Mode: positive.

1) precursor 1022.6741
++++ [>60%]: [86.0969 [C5H12N+]]
+++ [25-60%]: [199.1802 [C11H23N2O+]]
++ [5-25%]: [227.1754 [C12H23N2O2+], 84.0448 [C4H6NO+], 201.1233 [C9H17N2O3+], 102.0552 [C4H8NO2+], 218.9280, 338.2323 [C19H32NO4+], 356.2434 [C19H34NO5+], 229.1188 [C10H17N2O4+], 72.0813 [C4H10N+], 342.2015, 245.1860 [C12H25N2O3+], 455.2885, 154.1592 [C10H20N+], 130.0500 [C5H8NO3+], 441.2713, 328.1858, 469.3251, 324.2161]
+ [<5%]: [183.1127 [C9H15N2O2+], 283.2018 [C15H27N2O3+]]
Likely formula C52H91N7O13 ([M+H]+, ion C52H92N7O13+). Class: Peptidomimetics. Eluted at 6.1 min.
Possible structures for C52H91N7O13 [M+H]+ (probability): 30% Surfactin B, CC(C)CCCCCCCCC1CC(=O)NC(CCC(=O)O)C(=O)NC(CC(C)C)C(=O)NC(CC(C)C)C(=O)NC(C(C)C)C(=O)NC(CC(=O)O)C(=O)NC(CC(C)C)C(=O)NC(CC(C)C)C(=O)O1; 17% CCC(C)CCCCCCCC1CC(=O)NC(CCC(=O)O)C(=O)NC(CC(C)C)C(=O)NC(CC(C)C)C(=O)NC(C(C)C)C(=O)NC(CC(=O)O)C(=O)NC(CC(C)C)C(=O)NC(CC(C)C)C(=O)O1; 16% CCC(C)C1NC(=O)C(CC(C)C)NC(=O)C(CC(=O)O)NC(=O)C(C(C)C)NC(=O)C(CC(C)C)NC(=O)C(CC(C)C)NC(=O)C(CCC(=O)O)NC(=O)CC(CCCCCCCCC(C)C)OC1=O; 9% Surfactin, CCCCCCCCCCCC1CC(=O)NC(CCC(=O)O)C(=O)NC(CC(C)C)C(=O)NC(CC(C)C)C(=O)NC(C(C)C)C(=O)NC(CC(=O)O)C(=O)NC(CC(C)C)C(=O)NC(CC(C)C)C(=O)O1; 28% other

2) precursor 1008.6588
++++ [>60%]: [86.0969 [C5H12N+]]
+++ [25-60%]: [199.1806 [C11H23N2O+]]
++ [5-25%]: [227.1755 [C12H23N2O2+], 72.0814 [C4H10N+], 84.0449 [C4H6NO+], 201.1235 [C9H17N2O3+], 441.2697 [C20H41O10+], 356.2429 [C19H34NO5+], 328.1865 [C15H26N3O5+], 338.2328 [C19H32NO4+], 102.0555 [C4H8NO2+], 229.1186 [C10H17N2O4+], 185.1648 [C10H21N2O+], 469.3252, 451.3158, 130.0501 [C5H8NO3+], 671.4310, 455.3099, 231.1694, 213.1602 [C11H21N2O2+], 183.1131 [C9H15N2O2+]]
+ [<5%]: [226.2159]
Likely formula C51H89N7O13 ([M+H]+, ion C51H90N7O13+). Class: Peptidomimetics. Eluted at 6.2 min.
Possible structures for C51H89N7O13 [M+H]+ (probability): 27% CC(C)CCCCCCCCC1CC(=O)NC(CCC(=O)O)C(=O)NC(CC(C)C)C(=O)NC(CC(C)C)C(=O)NC(C(C)C)C(=O)NC(CC(=O)O)C(=O)NC(CC(C)C)C(=O)NC(C(C)C)C(=O)O1; 5% CCCCCCCCCCCC1CC(=O)NC(CCC(=O)O)C(=O)NC(CC(C)C)C(=O)NC(CC(C)C)C(=O)NC(C(C)C)C(=O)NC(CC(=O)O)C(=O)NC(CC(C)C)C(=O)NC(C(C)C)C(=O)O1 (in silico); 4% CCC(C)CCCCCCCC1CC(=O)NC(CCC(=O)O)C(=O)NC(CC(C)C)C(=O)NC(CC(C)C)C(=O)NC(C(C)C)C(=O)NC(CC(=O)O)C(=O)NC(CC(C)C)C(=O)NC(C(C)C)C(=O)O1; 64% other

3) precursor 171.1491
++++ [>60%]: [89.0714 [C3H9N2O+ (C6H10 lost)], 72.0450 [C3H6NO+ (C6H13N lost)], 171.1491 [C9H19N2O+ (precursor)]]
+++ [25-60%]: [100.1124 [C6H14N+ (C3H5NO lost)], 83.0859 [C6H11+ (C3H8N2O lost)]]
++ [5-25%]: [55.0549 [C4H7+]]
+ [<5%]: [151.8647]
Likely formula C9H18N2O ([M+H]+, ion C9H19N2O+). Eluted at 6.2 min.
Possible structures for C9H18N2O [M+H]+ (probability): 28% 3-Cyclohexyl-1,1-dimethylurea, CN(C)C(=O)NC1CCCCC1; 72% other

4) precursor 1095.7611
++++ [>60%]: [86.0969 [C5H12N+]]
+++ [25-60%]: [219.8768, 199.1800 [C11H23N2O+], 201.1240 [C9H17N2O3+], 227.1755 [C12H23N2O2+]]
++ [5-25%]: [328.1859 [C13H24N6O4+•], 370.2590 [C20H36NO5+], 352.2463 [C16H30N7O2+], 84.0447 [C4H6NO+], 441.2697 [C20H41O10+], 671.4314, 102.0552 [C4H8NO2+], 229.1189 [C10H17N2O4+], 483.3387, 596.4263, 185.1648 [C10H21N2O+], 130.0495 [C5H8NO3+], 231.1700 [C11H23N2O3+], 465.3293, 697.4326, 213.1609 [C11H21N2O2+], 1022.6835]
Ion formula probably C56H103N8O13+. Eluted at 6.3 min.

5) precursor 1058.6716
++++ [>60%]: [1058.6709 [C53H93N7NaO13+ (precursor)]]
++ [5-25%]: [391.2676, 481.2630, 320.2307, 742.5085, 594.3468, 671.4717, 832.5029, 814.4931, 707.4309, 945.5881 [C47H82N6NaO12+], 463.2517]
+ [<5%]: [365.2519, 572.4030, 374.2303, 366.2365, 267.1675, 375.2723 [C16H35N6O4+], 716.4918, 986.6815, 618.4115, 368.1786 [C12H26N5O8+]]
Likely formula C53H93N7O13 ([M+Na]+, ion C53H93N7NaO13+). Class: Peptidomimetics. Eluted at 6.3 min.
Possible structures for C53H93N7O13 [M+Na]+ (probability): 30% Surfactin C, CC(C)CCCCCCCCCC1CC(O)=NC(CCC(=O)O)C(O)=NC(CC(C)C)C(O)=NC(CC(C)C)C(O)=NC(C(C)C)C(O)=NC(CC(=O)O)C(O)=NC(CC(C)C)C(O)=NC(CC(C)C)C(=O)O1; 10% CC(C)CCCCCCCCCCC1OC(=O)C(CC(C)C)NC(=O)C(CC(C)C)NC(=O)C(CC(=O)O)NC(=O)C(C(C)C)NC(=O)C(CC(C)C)NC(=O)C(CC(C)C)NC(=O)C(CCC(=O)O)NC1=O; 10% CCCCCCCCCCCCC1CC(=O)NC(CCC(=O)O)C(=O)NC(CC(C)C)C(=O)NC(CC(C)C)C(=O)NC(C(C)C)C(=O)NC(CC(=O)O)C(=O)NC(CC(C)C)C(=O)NC(CC(C)C)C(=O)O1; 6% CCC(C)CCCCCCCCC1CC(O)=NC(CCC(=O)O)C(O)=NC(CC(C)C)C(O)=NC(CC(C)C)C(O)=NC(C(C)C)C(O)=NC(CC(=O)O)C(O)=NC(CC(C)C)C(O)=NC(CC(C)C)C(=O)O1; 6% CCC(C)CCCCCCCCC1CC(=O)NC(CCC(=O)O)C(=O)NC(CC(C)C)C(=O)NC(CC(C)C)C(=O)NC(C(C)C)C(=O)NC(CC(=O)O)C(=O)NC(CC(C)C)C(=O)NC(C(C)CC)C(=O)O1; 38% other

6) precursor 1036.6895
++++ [>60%]: [86.0969 [C5H12N+]]
++ [5-25%]: [199.1804 [C11H23N2O+], 227.1754 [C12H23N2O2+], 84.0449 [C4H6NO+], 201.1233 [C9H17N2O3+], 370.2585 [C20H36NO5+], 102.0553 [C4H8NO2+], 352.2479 [C20H34NO4+], 328.1864 [C15H26N3O5+], 72.0814 [C4H10N+], 441.2705, 483.3428 [C26H47N2O6+], 229.1182 [C10H17N2O4+], 185.1648 [C10H21N2O+], 465.3317, 342.2018, 685.4489, 154.1591 [C10H20N+], 183.1127 [C9H15N2O2+], 130.0500 [C5H8NO3+], 596.4269 [C32H58N3O7+], 245.1859 [C12H25N2O3+]]
Likely formula C53H93N7O13 ([M+H]+, ion C53H94N7O13+). Class: Peptidomimetics. Eluted at 6.3 min.
Possible structures for C53H93N7O13 [M+H]+ (probability): 30% Surfactin C, CC(C)CCCCCCCCCC1CC(O)=NC(CCC(=O)O)C(O)=NC(CC(C)C)C(O)=NC(CC(C)C)C(O)=NC(C(C)C)C(O)=NC(CC(=O)O)C(O)=NC(CC(C)C)C(O)=NC(CC(C)C)C(=O)O1; 15% CCCCCCCCCCCCC1CC(=O)NC(CCC(=O)O)C(=O)NC(CC(C)C)C(=O)NC(CC(C)C)C(=O)NC(C(C)C)C(=O)NC(CC(=O)O)C(=O)NC(CC(C)C)C(=O)NC(CC(C)C)C(=O)O1; 7% CC(C)CCCCCCCCCCC1OC(=O)C(CC(C)C)NC(=O)C(CC(C)C)NC(=O)C(CC(=O)O)NC(=O)C(C(C)C)NC(=O)C(CC(C)C)NC(=O)C(CC(C)C)NC(=O)C(CCC(=O)O)NC1=O; 6% CCC(C)CCCCCCCCC1CC(O)=NC(CCC(=O)O)C(O)=NC(CC(C)C)C(O)=NC(CC(C)C)C(O)=NC(C(C)C)C(O)=NC(CC(=O)O)C(O)=NC(CC(C)C)C(O)=NC(CC(C)C)C(=O)O1; 5% CCC(C)CCCCCCCCC1CC(=O)NC(CCC(=O)O)C(=O)NC(CC(C)C)C(=O)NC(CC(C)C)C(=O)NC(C(C)C)C(=O)NC(CC(=O)O)C(=O)NC(CC(C)C)C(=O)NC(C(C)CC)C(=O)O1; 37% other

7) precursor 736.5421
++++ [>60%]: [74.0970 [C4H12N+]]
++ [5-25%]: [219.8760, 57.0706 [C4H9+], 495.2610, 736.5330, 219.8501, 551.3211, 439.2026 [C31H28NaO+], 383.1396]
+ [<5%]: [343.0287, 136.9147, 246.9648, 221.0178, 204.8153, 146.9599, 129.9147]
Ion formula probably C51H71NNaO+. This scan alone may not settle the call. Eluted at 6.7 min.

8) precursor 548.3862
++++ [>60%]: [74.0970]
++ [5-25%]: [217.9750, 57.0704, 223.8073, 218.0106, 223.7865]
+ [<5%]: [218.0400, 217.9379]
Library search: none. Formula: undetermined. Low-mass fragments fit 74.0970 C4H12N+, 57.0704 C4H9+. Eluted at 7.0 min.

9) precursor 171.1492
++++ [>60%]: [72.0450 [C3H6NO+ (C6H13N lost)], 89.0714 [C3H9N2O+ (C6H10 lost)], 171.1492 [C9H19N2O+ (precursor)]]
+++ [25-60%]: [100.1125 [C6H14N+ (C3H5NO lost)]]
++ [5-25%]: [83.0861 [C6H11+ (C3H8N2O lost)], 55.0549 [C4H7+], 152.1994, 87.0085]
+ [<5%]: [61.0206]
Likely formula C9H18N2O ([M+H]+, ion C9H19N2O+). Eluted at 7.0 min.
Possible structures for C9H18N2O [M+H]+ (probability): 28% 3-Cyclohexyl-1,1-dimethylurea, CN(C)C(=O)NC1CCCCC1; 72% other

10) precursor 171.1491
++++ [>60%]: [171.1491 [C9H19N2O+ (precursor)], 89.0713 [C3H9N2O+ (C6H10 lost)], 72.0450 [C3H6NO+ (C6H13N lost)]]
++ [5-25%]: [100.1122 [C6H14N+ (C3H5NO lost)], 83.0858 [C6H11+ (C3H8N2O lost)], 55.0548 [C4H7+], 123.9019, 56.9280, 108.9145]
Likely formula C9H18N2O ([M+H]+, ion C9H19N2O+). Eluted at 7.2 min.
Possible structures for C9H18N2O [M+H]+ (probability): 27% 3-Cyclohexyl-1,1-dimethylurea, CN(C)C(=O)NC1CCCCC1; 73% other

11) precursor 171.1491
++++ [>60%]: [89.0714 [C3H9N2O+ (C6H10 lost)], 72.0450 [C3H6NO+ (C6H13N lost)], 171.1491 [C9H19N2O+ (precursor)]]
++ [5-25%]: [83.0858 [C6H11+ (C3H8N2O lost)], 100.1121 [C6H14N+ (C3H5NO lost)], 55.0549 [C4H7+], 87.9563]
Likely formula C9H18N2O ([M+H]+, ion C9H19N2O+). Eluted at 7.3 min.
Possible structures for C9H18N2O [M+H]+ (probability): 28% 3-Cyclohexyl-1,1-dimethylurea, CN(C)C(=O)NC1CCCCC1; 72% other

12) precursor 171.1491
++++ [>60%]: [89.0714 [C3H9N2O+ (C6H10 lost)], 171.1491 [C9H19N2O+ (precursor)], 72.0449 [C3H6NO+ (C6H13N lost)]]
++ [5-25%]: [83.0858 [C6H11+ (C3H8N2O lost)], 100.1125 [C6H14N+ (C3H5NO lost)], 55.0551 [C4H7+], 73.8890]
Likely formula C9H18N2O ([M+H]+, ion C9H19N2O+). Eluted at 7.4 min.
Possible structures for C9H18N2O [M+H]+ (probability): 28% 3-Cyclohexyl-1,1-dimethylurea, CN(C)C(=O)NC1CCCCC1; 72% other

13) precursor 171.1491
++++ [>60%]: [89.0714 [C3H9N2O+ (C6H10 lost)], 171.1491 [C9H19N2O+ (precursor)], 72.0450 [C3H6NO+ (C6H13N lost)]]
++ [5-25%]: [100.1124 [C6H14N+ (C3H5NO lost)], 83.0860 [C6H11+ (C3H8N2O lost)]]
Tentatively 3-Cyclohexyl-1,1-dimethylurea, CN(C)C(=O)NC1CCCCC1 or a related isomer (C9H18N2O, [M+H]+). Eluted at 7.6 min.
Possible structures for C9H18N2O [M+H]+ (probability): 33% 3-Cyclohexyl-1,1-dimethylurea, CN(C)C(=O)NC1CCCCC1; 67% other

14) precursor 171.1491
++++ [>60%]: [89.0713 [C3H9N2O+ (C6H10 lost)], 171.1491 [C9H19N2O+ (precursor)], 72.0450 [C3H6NO+ (C6H13N lost)]]
++ [5-25%]: [83.0860 [C6H11+ (C3H8N2O lost)], 100.1122 [C6H14N+ (C3H5NO lost)], 55.0548 [C4H7+]]
Likely formula C9H18N2O ([M+H]+, ion C9H19N2O+). Eluted at 7.7 min.
Possible structures for C9H18N2O [M+H]+ (probability): 28% 3-Cyclohexyl-1,1-dimethylurea, CN(C)C(=O)NC1CCCCC1; 72% other

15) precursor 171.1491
++++ [>60%]: [89.0714 [C3H9N2O+ (C6H10 lost)], 72.0450 [C3H6NO+ (C6H13N lost)], 171.1490 [C9H19N2O+ (precursor)]]
++ [5-25%]: [83.0859 [C6H11+ (C3H8N2O lost)], 100.1122 [C6H14N+ (C3H5NO lost)], 55.0550 [C4H7+]]
+ [<5%]: [72.9087]
Likely formula C9H18N2O ([M+H]+, ion C9H19N2O+). Eluted at 7.9 min.
Possible structures for C9H18N2O [M+H]+ (probability): 28% 3-Cyclohexyl-1,1-dimethylurea, CN(C)C(=O)NC1CCCCC1; 72% other

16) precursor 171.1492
++++ [>60%]: [89.0714 [C3H9N2O+ (C6H10 lost)], 72.0450 [C3H6NO+ (C6H13N lost)], 171.1492 [C9H19N2O+ (precursor)]]
+++ [25-60%]: [83.0860 [C6H11+ (C3H8N2O lost)]]
++ [5-25%]: [100.1122 [C6H14N+ (C3H5NO lost)], 55.0546 [C4H7+], 110.0123, 64.9562]
Likely formula C9H18N2O ([M+H]+, ion C9H19N2O+). Eluted at 8.0 min.
Possible structures for C9H18N2O [M+H]+ (probability): 28% 3-Cyclohexyl-1,1-dimethylurea, CN(C)C(=O)NC1CCCCC1; 72% other

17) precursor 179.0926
++++ [>60%]: [137.0823 [C6H9N4+ (C2H2O lost)]]
++ [5-25%]: [95.0607 [C5H7N2+ (C3H4N2O lost)], 179.0922 [C8H11N4O+ (precursor)], 56.0136 [C2H2NO+]]
+ [<5%]: [97.0394 [C4H5N2O+ (C4H6N2 lost)], 161.0968, 120.0560 [C6H6N3+ (C2H5NO lost)], 141.0528]
Likely formula C8H10N4O ([M+H]+, ion C8H11N4O+). Eluted at 8.0 min.

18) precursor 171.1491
++++ [>60%]: [89.0714 [C3H9N2O+ (C6H10 lost)], 171.1491 [C9H19N2O+ (precursor)], 72.0450 [C3H6NO+ (C6H13N lost)]]
+++ [25-60%]: [83.0861 [C6H11+ (C3H8N2O lost)]]
++ [5-25%]: [100.1125 [C6H14N+ (C3H5NO lost)], 55.0548 [C4H7+], 90.9239, 151.1879]
Likely formula C9H18N2O ([M+H]+, ion C9H19N2O+). Eluted at 8.0 min.
Possible structures for C9H18N2O [M+H]+ (probability): 28% 3-Cyclohexyl-1,1-dimethylurea, CN(C)C(=O)NC1CCCCC1; 72% other

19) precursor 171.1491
++++ [>60%]: [89.0714 [C3H9N2O+ (C6H10 lost)], 171.1491 [C9H19N2O+ (precursor)], 72.0450 [C3H6NO+ (C6H13N lost)]]
+++ [25-60%]: [83.0860 [C6H11+ (C3H8N2O lost)]]
++ [5-25%]: [100.1124 [C6H14N+ (C3H5NO lost)], 55.0549 [C4H7+]]
+ [<5%]: [60.0050, 68.9920]
Likely formula C9H18N2O ([M+H]+, ion C9H19N2O+). Eluted at 8.2 min.
Possible structures for C9H18N2O [M+H]+ (probability): 28% 3-Cyclohexyl-1,1-dimethylurea, CN(C)C(=O)NC1CCCCC1; 72% other

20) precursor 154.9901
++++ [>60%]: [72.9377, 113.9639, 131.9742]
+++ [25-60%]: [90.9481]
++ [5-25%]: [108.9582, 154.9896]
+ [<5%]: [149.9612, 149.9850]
Likely inorganic or metal-containing ion. Eluted at 8.2 min.

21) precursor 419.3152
++++ [>60%]: [71.0860 [C5H11+], 149.0232 [C8H5O3+], 57.0705 [C4H9+]]
+++ [25-60%]: [85.1016 [C6H13+]]
++ [5-25%]: [222.2602, 305.7576, 262.9082, 303.3266, 215.1610, 248.9365]
+ [<5%]: [287.0704]
Likely formula C26H42O4 ([M+H]+, ion C26H43O4+). Class: Benzene and substituted derivatives. Eluted at 8.2 min.
Possible structures for C26H42O4 [M+H]+ (probability): 30% Diisononyl phthalate, CC(C)CCCCCCOC(=O)c1ccccc1C(=O)OCCCCCCC(C)C; 5% Bis(3,5,5-trimethylhexyl) phthalate, CC(CCOC(=O)c1ccccc1C(=O)OCCC(C)CC(C)(C)C)CC(C)(C)C; 3% bis(2,4-dimethylheptyl) benzene-1,2-dicarboxylate, CCCC(C)CC(C)COC(=O)c1ccccc1C(=O)OCC(C)CC(C)CCC; 62% other

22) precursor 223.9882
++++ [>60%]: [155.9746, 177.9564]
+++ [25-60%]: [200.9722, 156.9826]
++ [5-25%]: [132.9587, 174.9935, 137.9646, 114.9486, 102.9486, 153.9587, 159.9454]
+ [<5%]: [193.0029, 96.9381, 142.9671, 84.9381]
Likely inorganic or metal-containing ion. Eluted at 8.2 min.

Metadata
The study covers: Botrytis cinerea, Bacillus subtilis
Instrument: Q Exactive HF
Run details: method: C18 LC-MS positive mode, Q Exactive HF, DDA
Data set: Botrytis-Bacillus - Interaction
MassIVE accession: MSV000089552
